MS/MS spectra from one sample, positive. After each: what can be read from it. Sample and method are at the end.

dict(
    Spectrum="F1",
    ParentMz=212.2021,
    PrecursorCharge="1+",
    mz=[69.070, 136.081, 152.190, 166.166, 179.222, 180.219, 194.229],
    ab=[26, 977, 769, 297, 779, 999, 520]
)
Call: Best ion formula, uncertain: C13H26NO+. Much of the strong signal is not assigned to this ion. RT 10.8 min.

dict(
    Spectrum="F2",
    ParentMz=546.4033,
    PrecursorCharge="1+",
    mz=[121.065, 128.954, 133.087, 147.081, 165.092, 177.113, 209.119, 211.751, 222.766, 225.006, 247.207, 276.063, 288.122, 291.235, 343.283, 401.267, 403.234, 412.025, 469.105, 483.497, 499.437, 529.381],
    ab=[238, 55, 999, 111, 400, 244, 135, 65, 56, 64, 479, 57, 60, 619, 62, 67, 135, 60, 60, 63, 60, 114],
    assignment=["C8H9O+", "", "", "C10H11O+", "C10H13O2+", "", "C12H17O3+", "", "", "", "C17H27O+", "", "", "C19H31O2+", "", "", "C20H35O8+", "", "", "", "", ""]
)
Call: Tentatively CCCCCCCCCc1ccc(OCCOCCOCCOCCOCCOCCOCCO)cc1 or a related isomer (C29H52O8, [M+NH4]+). RT 10.9 min.
Possible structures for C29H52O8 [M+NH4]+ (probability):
- 21% CCCCCCCCCc1ccc(OCCOCCOCCOCCOCCOCCOCCO)cc1
- 17% CCCCCCC(C)(C)c1ccc(OCCOCCOCCOCCOCCOCCOCCO)cc1
- 62% none of these

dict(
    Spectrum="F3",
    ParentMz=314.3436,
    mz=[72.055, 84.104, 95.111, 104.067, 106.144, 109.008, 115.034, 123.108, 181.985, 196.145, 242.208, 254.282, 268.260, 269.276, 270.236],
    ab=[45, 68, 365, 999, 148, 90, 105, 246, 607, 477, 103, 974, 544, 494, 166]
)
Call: Best ion formula, uncertain: C20H44NO+. This scan alone may not settle the call. Much of the strong signal is not assigned to this ion. RT 10.9 min.

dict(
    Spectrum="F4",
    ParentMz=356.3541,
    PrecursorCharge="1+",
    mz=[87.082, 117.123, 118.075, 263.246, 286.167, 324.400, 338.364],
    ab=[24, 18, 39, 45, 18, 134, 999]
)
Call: Ion formula C22H46NO2+; adduct and structure open. Much of the strong signal is not assigned to this ion. RT 11.0 min.

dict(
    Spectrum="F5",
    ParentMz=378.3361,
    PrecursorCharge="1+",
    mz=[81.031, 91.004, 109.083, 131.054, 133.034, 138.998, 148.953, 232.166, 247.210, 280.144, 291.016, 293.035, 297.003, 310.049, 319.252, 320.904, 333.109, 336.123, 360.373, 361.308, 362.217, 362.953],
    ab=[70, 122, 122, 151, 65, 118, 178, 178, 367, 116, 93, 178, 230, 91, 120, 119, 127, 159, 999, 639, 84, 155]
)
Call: Best ion formula, uncertain: C22H45NNaO2+. Another ion of the same compound would help confirm this. Much of the strong signal is not assigned to this ion. RT 11.0 min.

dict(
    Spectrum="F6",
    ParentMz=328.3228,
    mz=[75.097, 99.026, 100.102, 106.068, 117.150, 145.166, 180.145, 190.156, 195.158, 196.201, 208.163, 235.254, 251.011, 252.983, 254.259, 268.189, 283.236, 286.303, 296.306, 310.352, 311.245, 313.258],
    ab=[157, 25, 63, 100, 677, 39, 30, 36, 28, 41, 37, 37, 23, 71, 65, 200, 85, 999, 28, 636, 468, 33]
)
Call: Best ion formula, uncertain: C20H42NO2+. Much of the strong signal is not assigned to this ion. RT 11.0 min.

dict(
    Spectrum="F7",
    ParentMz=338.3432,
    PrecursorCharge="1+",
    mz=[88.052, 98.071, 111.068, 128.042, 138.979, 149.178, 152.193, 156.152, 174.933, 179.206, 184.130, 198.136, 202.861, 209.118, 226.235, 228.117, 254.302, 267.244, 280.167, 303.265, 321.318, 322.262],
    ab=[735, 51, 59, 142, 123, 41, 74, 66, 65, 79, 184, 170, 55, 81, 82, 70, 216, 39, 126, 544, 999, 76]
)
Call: Best ion formula, uncertain: C22H44NO+. Much of the strong signal is not assigned to this ion. RT 11.0 min.

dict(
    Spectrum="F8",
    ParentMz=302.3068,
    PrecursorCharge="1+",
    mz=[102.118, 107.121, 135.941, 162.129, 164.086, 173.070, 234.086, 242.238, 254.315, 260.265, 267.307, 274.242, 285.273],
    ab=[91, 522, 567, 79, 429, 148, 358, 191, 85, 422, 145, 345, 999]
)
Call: Ion formula C18H40NO2+; adduct and structure open. Much of the strong signal is not assigned to this ion. RT 11.1 min.

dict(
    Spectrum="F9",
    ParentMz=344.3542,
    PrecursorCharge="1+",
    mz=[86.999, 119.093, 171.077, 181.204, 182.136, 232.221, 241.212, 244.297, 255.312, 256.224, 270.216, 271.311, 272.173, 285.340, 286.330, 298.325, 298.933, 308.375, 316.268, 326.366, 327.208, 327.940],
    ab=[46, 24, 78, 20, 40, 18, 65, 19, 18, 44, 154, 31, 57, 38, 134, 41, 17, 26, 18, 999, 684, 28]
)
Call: Best ion formula, uncertain: C21H46NO2+. This scan alone may not settle the call. Much of the strong signal is not assigned to this ion. RT 11.1 min.

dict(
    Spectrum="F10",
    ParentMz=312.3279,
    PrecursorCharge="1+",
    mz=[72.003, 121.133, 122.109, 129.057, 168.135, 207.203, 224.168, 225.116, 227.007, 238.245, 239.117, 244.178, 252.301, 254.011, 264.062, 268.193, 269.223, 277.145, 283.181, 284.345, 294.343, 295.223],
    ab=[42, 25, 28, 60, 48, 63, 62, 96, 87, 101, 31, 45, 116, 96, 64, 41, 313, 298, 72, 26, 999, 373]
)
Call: Best ion formula, uncertain: C20H42NO+. This scan alone may not settle the call. Much of the strong signal is not assigned to this ion. RT 11.1 min.

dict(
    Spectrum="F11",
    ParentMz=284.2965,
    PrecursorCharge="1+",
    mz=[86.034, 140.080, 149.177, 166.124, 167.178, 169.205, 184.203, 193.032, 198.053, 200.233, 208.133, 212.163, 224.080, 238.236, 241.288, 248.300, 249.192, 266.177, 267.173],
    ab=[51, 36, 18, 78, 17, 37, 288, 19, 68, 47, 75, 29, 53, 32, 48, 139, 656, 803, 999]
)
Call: Best ion formula, uncertain: C18H38NO+. Much of the strong signal is not assigned to this ion. RT 11.1 min.

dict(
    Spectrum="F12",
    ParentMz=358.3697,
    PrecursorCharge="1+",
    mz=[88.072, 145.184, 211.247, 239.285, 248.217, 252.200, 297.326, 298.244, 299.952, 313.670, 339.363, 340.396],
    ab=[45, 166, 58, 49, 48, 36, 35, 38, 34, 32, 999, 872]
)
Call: Best ion formula, uncertain: C22H48NO2+. RT 11.2 min.

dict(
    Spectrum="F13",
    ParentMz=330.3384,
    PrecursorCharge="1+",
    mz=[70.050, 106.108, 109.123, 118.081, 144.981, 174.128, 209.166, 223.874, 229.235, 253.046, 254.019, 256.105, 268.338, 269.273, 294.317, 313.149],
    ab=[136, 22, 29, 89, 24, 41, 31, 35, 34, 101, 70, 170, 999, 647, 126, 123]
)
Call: Ion formula C20H44NO2+; adduct and structure open. Much of the strong signal is not assigned to this ion. RT 11.2 min.

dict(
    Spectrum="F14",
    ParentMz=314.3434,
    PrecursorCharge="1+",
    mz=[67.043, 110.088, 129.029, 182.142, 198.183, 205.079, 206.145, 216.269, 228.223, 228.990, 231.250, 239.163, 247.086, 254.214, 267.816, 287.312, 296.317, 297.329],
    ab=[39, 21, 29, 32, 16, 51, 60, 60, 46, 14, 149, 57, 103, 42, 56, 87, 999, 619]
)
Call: Best ion formula, uncertain: C20H44NO+. This scan alone may not settle the call. Much of the strong signal is not assigned to this ion. RT 11.4 min.

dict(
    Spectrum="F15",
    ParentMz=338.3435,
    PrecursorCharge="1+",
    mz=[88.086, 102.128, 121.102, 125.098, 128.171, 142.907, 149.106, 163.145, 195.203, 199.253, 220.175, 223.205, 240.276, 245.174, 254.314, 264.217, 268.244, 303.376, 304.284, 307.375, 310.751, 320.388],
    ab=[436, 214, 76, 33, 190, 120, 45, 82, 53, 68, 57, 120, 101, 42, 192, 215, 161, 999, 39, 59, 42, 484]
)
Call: Best ion formula, uncertain: C22H44NO+. This scan alone may not settle the call. Much of the strong signal is not assigned to this ion. RT 11.4 min.

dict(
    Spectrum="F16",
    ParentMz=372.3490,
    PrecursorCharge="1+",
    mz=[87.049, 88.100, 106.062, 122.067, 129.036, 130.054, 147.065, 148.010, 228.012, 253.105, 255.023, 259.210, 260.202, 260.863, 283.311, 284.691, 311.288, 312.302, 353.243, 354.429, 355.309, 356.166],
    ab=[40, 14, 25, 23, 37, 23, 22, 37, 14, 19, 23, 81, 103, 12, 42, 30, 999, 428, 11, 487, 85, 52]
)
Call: Best ion formula, uncertain: C22H46NO3+. Much of the strong signal is not assigned to this ion. RT 11.4 min.

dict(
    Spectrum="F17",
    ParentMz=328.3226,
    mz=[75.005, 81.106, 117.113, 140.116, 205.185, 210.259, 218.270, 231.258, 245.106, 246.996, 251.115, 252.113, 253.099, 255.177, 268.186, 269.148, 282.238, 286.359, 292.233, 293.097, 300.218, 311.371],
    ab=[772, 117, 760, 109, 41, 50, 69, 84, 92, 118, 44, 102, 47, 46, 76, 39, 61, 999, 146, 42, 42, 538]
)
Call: Best ion formula, uncertain: C20H42NO2+. Much of the strong signal is not assigned to this ion. RT 11.5 min.

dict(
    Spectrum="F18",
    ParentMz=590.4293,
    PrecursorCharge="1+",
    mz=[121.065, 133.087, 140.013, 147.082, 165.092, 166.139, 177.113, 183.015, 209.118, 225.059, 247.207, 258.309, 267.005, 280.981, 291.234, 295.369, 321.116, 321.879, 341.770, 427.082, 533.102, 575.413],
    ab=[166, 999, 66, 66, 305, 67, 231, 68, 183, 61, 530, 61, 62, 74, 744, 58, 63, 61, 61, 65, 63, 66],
    assignment=["C8H9O+", "", "", "C10H11O+", "C10H13O2+", "", "", "C4H7O8+", "C12H17O3+", "", "C17H27O+", "", "", "", "C19H31O2+", "", "", "", "", "", "", ""]
)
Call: Tentatively CCCCCCCCCc1ccc(OCCOCCOCCOCCOCCOCCOCCOCCO)cc1 or a related isomer (C31H56O9, [M+NH4]+). RT 11.5 min.
Possible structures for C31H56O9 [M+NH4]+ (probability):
- 33% CCCCCCCCCc1ccc(OCCOCCOCCOCCOCCOCCOCCOCCO)cc1
- 4% CCC(C)CCC(CC)c1ccc(OCCOCCOCCOCCOCCOCCOCCOCCO)cc1
- 4% CCCCCCC(C)(C)c1ccc(OCCOCCOCCOCCOCCOCCOCCOCCO)cc1
- 3% CCCCC(CCCC)c1ccc(OCCOCCOCCOCCOCCOCCOCCOCCO)cc1
- 56% none of these

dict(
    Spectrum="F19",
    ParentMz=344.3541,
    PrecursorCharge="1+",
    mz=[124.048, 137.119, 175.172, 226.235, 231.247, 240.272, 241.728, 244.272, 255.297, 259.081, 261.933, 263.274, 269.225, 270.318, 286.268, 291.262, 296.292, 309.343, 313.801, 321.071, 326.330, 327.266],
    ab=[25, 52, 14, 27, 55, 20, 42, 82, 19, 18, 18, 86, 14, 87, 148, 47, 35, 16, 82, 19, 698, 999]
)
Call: Best ion formula, uncertain: C21H46NO2+. Much of the strong signal is not assigned to this ion. RT 11.6 min.

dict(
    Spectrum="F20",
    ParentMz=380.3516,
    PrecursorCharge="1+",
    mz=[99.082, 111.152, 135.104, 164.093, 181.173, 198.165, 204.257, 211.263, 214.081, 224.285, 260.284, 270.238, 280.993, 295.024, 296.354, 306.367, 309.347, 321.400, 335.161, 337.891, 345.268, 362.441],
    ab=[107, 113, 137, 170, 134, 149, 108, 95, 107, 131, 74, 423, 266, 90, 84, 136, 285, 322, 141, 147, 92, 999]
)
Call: Best ion formula, uncertain: C22H47NNaO2+. Another ion of the same compound would help confirm this. Much of the strong signal is not assigned to this ion. RT 11.6 min.

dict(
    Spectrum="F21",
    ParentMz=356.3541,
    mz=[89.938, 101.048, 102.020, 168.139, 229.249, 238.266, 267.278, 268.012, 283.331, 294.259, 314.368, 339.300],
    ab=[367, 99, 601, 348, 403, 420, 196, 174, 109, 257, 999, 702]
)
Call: Ion formula C22H46NO2+; adduct and structure open. Much of the strong signal is not assigned to this ion. RT 11.6 min.

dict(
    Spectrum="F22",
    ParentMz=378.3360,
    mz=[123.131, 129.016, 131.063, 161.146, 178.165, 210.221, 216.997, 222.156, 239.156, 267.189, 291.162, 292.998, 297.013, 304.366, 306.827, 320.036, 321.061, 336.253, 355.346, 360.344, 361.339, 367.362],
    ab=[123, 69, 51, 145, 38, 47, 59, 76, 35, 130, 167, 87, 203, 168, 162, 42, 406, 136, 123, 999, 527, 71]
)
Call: Ion formula C22H45NNaO2+; adduct and structure open. Another ion of the same compound would help confirm this. Much of the strong signal is not assigned to this ion. RT 11.7 min.

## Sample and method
Source: Homo sapiens
MS platform: LTQ Orbitrap Velos
Preparation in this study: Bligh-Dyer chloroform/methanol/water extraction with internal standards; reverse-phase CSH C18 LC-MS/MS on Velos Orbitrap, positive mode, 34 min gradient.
Material: cells
Time: 48 h
Strain: HEK293T
Dataset: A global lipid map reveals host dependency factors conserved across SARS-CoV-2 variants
